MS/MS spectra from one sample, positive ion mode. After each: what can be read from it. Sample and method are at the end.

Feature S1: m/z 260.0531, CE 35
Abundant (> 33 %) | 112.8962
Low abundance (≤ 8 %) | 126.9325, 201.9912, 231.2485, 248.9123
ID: Tentative composition C6H15NO8P+. Much of the strong signal is not assigned to this ion. The spectrum may be mixed. Retention time: 4.8 min.

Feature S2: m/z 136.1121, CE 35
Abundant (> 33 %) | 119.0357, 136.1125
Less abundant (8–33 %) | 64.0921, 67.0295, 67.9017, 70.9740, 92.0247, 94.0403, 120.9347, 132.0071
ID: Composition C9H14N+; not identified further. This scan alone may not settle the call. The spectrum may be mixed. Retention time: 4.8 min.

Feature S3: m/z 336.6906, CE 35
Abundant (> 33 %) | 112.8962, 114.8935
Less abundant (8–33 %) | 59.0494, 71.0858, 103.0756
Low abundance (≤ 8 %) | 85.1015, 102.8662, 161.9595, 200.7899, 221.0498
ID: Likely inorganic or metal-containing ion. Retention time: 4.8 min.

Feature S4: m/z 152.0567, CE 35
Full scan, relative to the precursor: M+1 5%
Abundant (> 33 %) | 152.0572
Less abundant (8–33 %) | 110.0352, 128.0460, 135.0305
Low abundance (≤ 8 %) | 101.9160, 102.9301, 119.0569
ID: Composition C5H6N5O+; not identified further. This scan alone may not settle the call. Retention time: 4.8 min.
Assigned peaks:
152.0572 C5H6N5O+ precursor
135.0305 C5H3N4O+ (NH3 lost)
110.0352 C4H4N3O+ (CH2N2 lost)

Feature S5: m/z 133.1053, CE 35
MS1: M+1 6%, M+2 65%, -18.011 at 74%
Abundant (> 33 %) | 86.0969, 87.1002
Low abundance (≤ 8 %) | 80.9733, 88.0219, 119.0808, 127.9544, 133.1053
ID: Composition C6H14NO2+; not identified further. The selected precursor is its M+1 isotope peak. Retention time: 4.8 min.

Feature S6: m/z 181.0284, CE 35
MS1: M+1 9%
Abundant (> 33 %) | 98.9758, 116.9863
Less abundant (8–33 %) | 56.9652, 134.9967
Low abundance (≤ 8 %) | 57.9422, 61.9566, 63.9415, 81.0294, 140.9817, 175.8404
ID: Likely inorganic or metal-containing ion. Retention time: 4.8 min.

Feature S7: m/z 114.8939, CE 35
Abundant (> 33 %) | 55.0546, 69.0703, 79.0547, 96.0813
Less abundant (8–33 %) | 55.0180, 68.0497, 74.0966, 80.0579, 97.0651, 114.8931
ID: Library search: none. Formula: undetermined. Retention time: 4.8 min.

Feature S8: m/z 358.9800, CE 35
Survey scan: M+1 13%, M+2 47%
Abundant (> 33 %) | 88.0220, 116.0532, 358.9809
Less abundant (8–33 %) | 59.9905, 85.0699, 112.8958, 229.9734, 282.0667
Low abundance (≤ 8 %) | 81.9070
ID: Reads as aluminium adduct ion (AlC15H8O7S+). Retention time: 4.8 min.

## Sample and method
Species: Vibrio cholerae
Instrument: Thermo Fusion Orbitrap
Sample metadata: strain: N16961 background; genotype: wild type; method: hilic pos; material: bacterial cells; sample source: Bacterial origin
Data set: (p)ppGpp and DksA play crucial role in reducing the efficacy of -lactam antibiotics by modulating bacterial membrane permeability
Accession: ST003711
